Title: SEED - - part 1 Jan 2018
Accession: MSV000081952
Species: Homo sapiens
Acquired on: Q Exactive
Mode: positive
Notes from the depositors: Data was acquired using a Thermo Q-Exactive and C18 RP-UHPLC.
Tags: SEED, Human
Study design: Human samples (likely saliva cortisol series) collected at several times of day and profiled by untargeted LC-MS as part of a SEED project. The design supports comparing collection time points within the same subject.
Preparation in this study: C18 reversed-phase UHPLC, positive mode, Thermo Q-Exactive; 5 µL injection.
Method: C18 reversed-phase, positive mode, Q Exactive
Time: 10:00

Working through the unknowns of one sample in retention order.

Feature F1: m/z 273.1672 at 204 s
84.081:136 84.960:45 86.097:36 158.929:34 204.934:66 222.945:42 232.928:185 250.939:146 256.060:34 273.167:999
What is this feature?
Low-mass fragments fit 86.097 C5H12N+, 84.081 C5H10N+. No formula scored well. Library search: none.

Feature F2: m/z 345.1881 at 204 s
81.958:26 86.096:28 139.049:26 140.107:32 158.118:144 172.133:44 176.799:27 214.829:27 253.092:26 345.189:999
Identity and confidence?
Low-mass fragments fit 172.133 C9H18NO2+, 158.118 C8H16NO2+, 140.107 C8H14NO+, 86.096 C5H12N+. No formula scored well. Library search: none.

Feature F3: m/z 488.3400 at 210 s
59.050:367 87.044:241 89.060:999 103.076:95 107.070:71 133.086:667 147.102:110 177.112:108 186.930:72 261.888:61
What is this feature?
Low-mass fragments fit 147.102 C7H15O3+, 133.086 C6H13O3+, 107.070 C4H11O3+, 103.076 C5H11O2+, 89.060 C4H9O2+, 87.044 C4H7O2+, 59.050 C3H7O+. No formula scored well. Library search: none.

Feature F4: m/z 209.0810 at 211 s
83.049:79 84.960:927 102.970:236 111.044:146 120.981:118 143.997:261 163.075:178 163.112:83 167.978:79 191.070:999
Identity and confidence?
C11H13O4+; most likely C11H12O4 as [M+H]+. No structure assigned. Some main peaks are unassigned, so the spectrum may be mixed.

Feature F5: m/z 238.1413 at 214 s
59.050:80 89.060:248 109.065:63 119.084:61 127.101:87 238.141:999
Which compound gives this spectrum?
Tentative composition C11H21NNaO3+.
Chance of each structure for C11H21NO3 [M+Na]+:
  Ethyl 3-(N-butylacetamido)propionate, CCCCN(CCC(=O)OCC)C(C)=O (0.30)
  not listed (0.70)
Fragment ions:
  238.141 precursor
  109.065 C7H9O+ loss of C4H12NNaO2
  59.050 C3H7O+ loss of C8H14NNaO2

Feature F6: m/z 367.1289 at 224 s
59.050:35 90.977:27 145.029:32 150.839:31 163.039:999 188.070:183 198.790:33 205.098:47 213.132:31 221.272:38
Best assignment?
[M+H]+ of C20H18N2O5, probably N-Caffeoyltryptophan, O=C(C=Cc1ccc(O)c(O)c1)NC(Cc1c[nH]c2ccccc12)C(=O)O.
Chance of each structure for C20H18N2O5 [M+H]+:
  N-Caffeoyltryptophan, O=C(C=Cc1ccc(O)c(O)c1)NC(Cc1c[nH]c2ccccc12)C(=O)O (0.74)
  NC(Cc1c[nH]c2ccccc12)C(=O)OC(=O)C=Cc1ccc(O)c(O)c1 (0.03)
  not listed (0.23)
Fragment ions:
  205.098 C11H13N2O2+ from *NC(Cc1c[nH]c2ccccc12)C(=O)O
  188.070 C11H10NO2+ from *C(Cc1c[nH]c2ccccc12)C(=O)O
  163.039 C9H7O3+ caffeoyl acylium

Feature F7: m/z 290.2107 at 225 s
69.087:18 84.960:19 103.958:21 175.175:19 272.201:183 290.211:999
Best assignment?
Mass differences fit H2O to 272.201. Ranked ion formulas (unconfirmed): C18H28NO2+, score 0.78. Top candidate: [M+H]+ of C18H27NO2. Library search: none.

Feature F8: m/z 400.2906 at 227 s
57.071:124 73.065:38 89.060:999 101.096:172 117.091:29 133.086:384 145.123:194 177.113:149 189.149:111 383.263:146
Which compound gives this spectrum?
[M+NH4]+ of C18H38O8, probably CCCCOCCOCCOCCOCCOCCOCCOCCO.
Chance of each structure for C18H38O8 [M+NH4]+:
  CCCCOCCOCCOCCOCCOCCOCCOCCO (0.72)
  not listed (0.28)
Fragment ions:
  383.263 C18H39O8+ loss of NH3
  189.149 C10H21O3+ from *CCOCCOCCOCCCC
  177.113 C8H17O4+ from *CCOCCOCCOCCO
  145.123 C8H17O2+ from *CCOCCOCCCC
  133.086 C6H13O3+ from *CCOCCOCCO
  101.096 C6H13O+ from *CCOCCCC
  89.060 C4H9O2+ from *CCOCCO
  57.071 C4H9+ from *CCCC

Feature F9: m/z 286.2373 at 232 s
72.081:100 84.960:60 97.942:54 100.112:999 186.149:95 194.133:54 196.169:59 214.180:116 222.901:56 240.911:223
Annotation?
C16H32NO3+; most likely C16H31NO3 as [M+H]+. No structure assigned.
Chance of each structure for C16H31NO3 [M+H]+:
  2-(diethylamino)ethyl 2-cyclohexyloxy-2-methylpropanoate, CCN(CC)CCOC(=O)C(C)(C)OC1CCCCC1 (0.17)
  not listed (0.83)
Fragment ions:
  214.180 C12H24NO2+ loss of C4H8O
  196.169 C12H22NO+ loss of C4H10O2
  186.149 C10H20NO2+ loss of C6H12O
  100.112 C6H14N+ loss of C10H18O3
  72.081 C4H10N+

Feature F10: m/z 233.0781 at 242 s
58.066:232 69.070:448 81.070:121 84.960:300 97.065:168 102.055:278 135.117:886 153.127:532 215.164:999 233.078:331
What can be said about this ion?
Ion formula C11H14NaO4+; adduct and structure open. Another ion of the same compound would help confirm this. Some main peaks are unassigned, so the spectrum may be mixed.

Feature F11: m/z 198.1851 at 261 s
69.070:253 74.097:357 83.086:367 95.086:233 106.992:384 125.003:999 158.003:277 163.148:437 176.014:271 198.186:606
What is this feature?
Tentative composition C12H24NO+.
Fragment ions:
  198.186 precursor
  163.148 C12H19+ loss of H2O + NH3
  95.086 C7H11+ loss of C5H13NO
  83.086 C6H11+ loss of C6H13NO
  74.097 C4H12N+ loss of C8H12O
  69.070 C5H9+ loss of C7H15NO

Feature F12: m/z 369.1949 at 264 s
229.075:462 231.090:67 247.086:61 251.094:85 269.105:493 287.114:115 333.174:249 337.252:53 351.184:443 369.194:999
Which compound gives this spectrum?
Mass differences fit H2O to 351.184, 2 H2O to 333.174. No formula scored well. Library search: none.

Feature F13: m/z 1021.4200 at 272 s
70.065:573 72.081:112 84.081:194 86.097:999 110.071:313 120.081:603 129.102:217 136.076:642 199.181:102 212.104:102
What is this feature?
Low-mass fragments fit 136.076 C8H10NO+, 129.102 C6H13N2O+, 120.081 C8H10N+, 110.071 C5H8N3+, 86.097 C5H12N+, 84.081 C5H10N+, 72.081 C4H10N+, 70.065 C4H8N+. No formula scored well. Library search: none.

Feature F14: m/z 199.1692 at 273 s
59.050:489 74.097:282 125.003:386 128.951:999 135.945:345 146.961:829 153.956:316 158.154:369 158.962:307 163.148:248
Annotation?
C12H23O2+; most likely C12H22O2 as [M+H]+. No structure assigned. Some main peaks are unassigned, so the spectrum may be mixed.

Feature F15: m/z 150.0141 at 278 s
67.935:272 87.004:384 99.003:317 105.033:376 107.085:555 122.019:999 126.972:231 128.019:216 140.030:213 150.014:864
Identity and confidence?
Probably not a sample metabolite as such: magnesium adduct ion, MgC4H7O3Na+.

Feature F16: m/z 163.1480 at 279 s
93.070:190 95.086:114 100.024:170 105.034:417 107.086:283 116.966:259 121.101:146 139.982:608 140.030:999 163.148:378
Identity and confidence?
Ion formula C12H19+; adduct and structure open. Another ion of the same compound would help confirm this. Some main peaks are unassigned, so the spectrum may be mixed.

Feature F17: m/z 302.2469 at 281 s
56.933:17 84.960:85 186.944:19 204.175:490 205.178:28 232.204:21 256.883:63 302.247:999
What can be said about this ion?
Ion formula C20H32NO+; adduct and structure open. A better scan would help confirm this.
Fragment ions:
  302.247 precursor
  204.175 C14H22N+ loss of C6H10O

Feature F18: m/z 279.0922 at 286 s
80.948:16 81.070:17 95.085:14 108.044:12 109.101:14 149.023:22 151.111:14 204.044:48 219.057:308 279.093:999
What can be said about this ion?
Ion formula C18H16OP+; adduct and structure open.

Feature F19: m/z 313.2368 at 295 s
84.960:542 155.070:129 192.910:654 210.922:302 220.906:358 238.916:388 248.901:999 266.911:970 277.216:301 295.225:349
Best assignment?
Ion formula C18H33O4+; adduct and structure open. A better scan would help confirm this. Some main peaks are unassigned, so the spectrum may be mixed.

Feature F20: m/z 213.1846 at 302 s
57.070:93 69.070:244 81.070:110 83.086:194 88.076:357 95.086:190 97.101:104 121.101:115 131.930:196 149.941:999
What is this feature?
Ion formula C13H25O2+; adduct and structure open. Some main peaks are unassigned, so the spectrum may be mixed.

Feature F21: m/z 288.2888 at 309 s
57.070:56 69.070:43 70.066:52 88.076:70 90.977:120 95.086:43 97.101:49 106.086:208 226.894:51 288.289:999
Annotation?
Ion formula C17H38NO2+; adduct and structure open. A better scan would help confirm this.
Fragment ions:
  288.289 precursor
  97.101 C7H13+ loss of C10H25NO2
  95.086 C7H11+ loss of C10H27NO2
  69.070 C5H9+
  57.070 C4H9+

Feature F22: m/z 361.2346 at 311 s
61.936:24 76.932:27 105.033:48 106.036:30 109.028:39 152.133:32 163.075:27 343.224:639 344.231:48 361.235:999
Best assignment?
C20H34NaO4+; most likely C20H34O4 as [M+Na]+. No structure assigned.
Fragment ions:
  361.235 precursor
  343.224 C20H32NaO3+ loss of H2O
  163.075 C10H11O2+ loss of C10H23NaO2
  109.028 C6H5O2+
  105.033 C7H5O+

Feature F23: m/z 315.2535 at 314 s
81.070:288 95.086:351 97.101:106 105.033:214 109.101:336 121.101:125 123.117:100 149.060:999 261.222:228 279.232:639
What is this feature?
Ion formula C18H35O4+; adduct and structure open.
Fragment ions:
  279.232 C18H31O2+ loss of 2 H2O
  123.117 C9H15+ loss of C9H20O4
  121.101 C9H13+ loss of C9H22O4
  109.101 C8H13+
  105.033 C7H5O+
  97.101 C7H13+
  95.086 C7H11+
  81.070 C6H9+

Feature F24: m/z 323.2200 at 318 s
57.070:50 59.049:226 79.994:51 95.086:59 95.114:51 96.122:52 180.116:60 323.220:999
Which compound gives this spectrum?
Low-mass fragments fit 95.086 C7H11+, 59.049 C3H7O+. No formula scored well. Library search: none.

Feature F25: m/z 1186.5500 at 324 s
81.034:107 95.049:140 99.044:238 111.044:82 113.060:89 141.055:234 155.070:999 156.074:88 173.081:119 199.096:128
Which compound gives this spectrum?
Low-mass fragments fit 173.081 C8H13O4+, 155.070 C8H11O3+, 141.055 C7H9O3+, 113.060 C6H9O2+, 111.044 C6H7O2+, 99.044 C5H7O2+, 95.049 C6H7O+, 81.034 C5H5O+. No formula scored well. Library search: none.

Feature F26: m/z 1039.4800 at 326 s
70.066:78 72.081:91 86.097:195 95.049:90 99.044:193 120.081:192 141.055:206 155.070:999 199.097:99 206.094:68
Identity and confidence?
Low-mass fragments fit 155.070 C8H11O3+, 141.055 C7H9O3+, 120.081 C8H10N+, 99.044 C5H7O2+, 95.049 C6H7O+, 86.097 C5H12N+, 72.081 C4H10N+, 70.066 C4H8N+. No formula scored well. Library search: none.

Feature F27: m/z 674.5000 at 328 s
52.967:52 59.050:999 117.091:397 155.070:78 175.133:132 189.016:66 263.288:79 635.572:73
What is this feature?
Low-mass fragments fit 117.091 C6H13O2+, 59.050 C3H7O+. No formula scored well. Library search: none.

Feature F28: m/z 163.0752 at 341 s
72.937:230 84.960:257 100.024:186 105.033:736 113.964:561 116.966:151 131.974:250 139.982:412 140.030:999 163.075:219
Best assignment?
Tentative composition C10H11O2+. Possibly formed in the source. Some main peaks are unassigned, so the spectrum may be mixed.

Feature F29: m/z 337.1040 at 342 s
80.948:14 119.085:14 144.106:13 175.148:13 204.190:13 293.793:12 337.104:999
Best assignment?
Tentative composition C18H18NaO5+. Another ion of the same compound would help confirm this.

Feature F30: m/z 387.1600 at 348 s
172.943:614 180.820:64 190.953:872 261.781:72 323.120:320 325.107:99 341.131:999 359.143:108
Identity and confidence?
Ranked ion formulas (unconfirmed): C19H29Cl2N2O2+, score 0.18. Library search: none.
